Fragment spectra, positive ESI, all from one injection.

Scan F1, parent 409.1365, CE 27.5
67.055 4
81.070 4 [C6H9+]
83.061 5 [C4H7N2+]
84.045 20 [C4H6NO+]
89.039 4
91.054 6 [C7H7+ benzyl/tropylium]
93.070 4
105.070 9
116.050 19 [C8H6N+]
117.058 5
118.065 6 [C8H8N+]
129.066 7 [C5H9N2O2+]
130.050 23 [C5H8NO3+]
131.073 18 [C9H9N+•]
132.081 8 [C9H10N+]
134.060 9 [C8H8NO+]
145.026 35 [C7H4F3+ (*c1cccc(C(F)(F)F)c1)]
146.060 7 [C9H8NO+]
147.076 6 [C5H11N2O3+]
173.032 7 [C7H4F3N2+]
186.052 100 [C9H7F3N+ (*N=C(C)c1cccc(C(F)(F)F)c1)]
206.081 20 [C11H12NO3+ (*Cc1ccccc1C(=NOC)C(=O)OC)]
Result: [M+H]+ of C20H19F3N2O4, probably Trifloxystrobin, CON=C(C(=O)OC)c1ccccc1CON=C(C)c1cccc(C(F)(F)F)c1. Class: Benzene and substituted derivatives. (p = 0.75).
Candidates for C20H19F3N2O4 [M+H]+, with the chance of each: Trifloxystrobin, CON=C(C(=O)OC)c1ccccc1CON=C(C)c1cccc(C(F)(F)F)c1 0.75 | other 0.25

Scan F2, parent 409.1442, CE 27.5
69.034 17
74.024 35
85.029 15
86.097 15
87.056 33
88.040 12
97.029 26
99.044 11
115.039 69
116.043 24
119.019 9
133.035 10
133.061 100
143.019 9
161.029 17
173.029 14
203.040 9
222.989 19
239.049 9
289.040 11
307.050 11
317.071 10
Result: Small ions: 115.039 C5H7O3+, 99.044 C5H7O2+, 97.029 C5H5O2+, 88.040 C3H6NO2+, 87.056 C3H7N2O+, 86.097 C5H12N+, 85.029 C4H5O2+, 74.024 C2H4NO2+, 69.034 C4H5O+. Often a marker: 86.097 (leucine or isoleucine immonium); isomers are possible.

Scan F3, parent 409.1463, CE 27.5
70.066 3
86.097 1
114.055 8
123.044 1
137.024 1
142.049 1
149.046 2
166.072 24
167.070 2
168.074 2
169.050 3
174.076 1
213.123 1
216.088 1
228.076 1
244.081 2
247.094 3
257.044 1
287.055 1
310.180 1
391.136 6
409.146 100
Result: Losses from the precursor: H2O to 391.136, C6H10O5 to 247.094. Small ions: 114.055 C5H8NO2+, 70.066 C4H8N+.

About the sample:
Organism listed for the study: Clematis chinensis
MS platform: Q Exactive
Title: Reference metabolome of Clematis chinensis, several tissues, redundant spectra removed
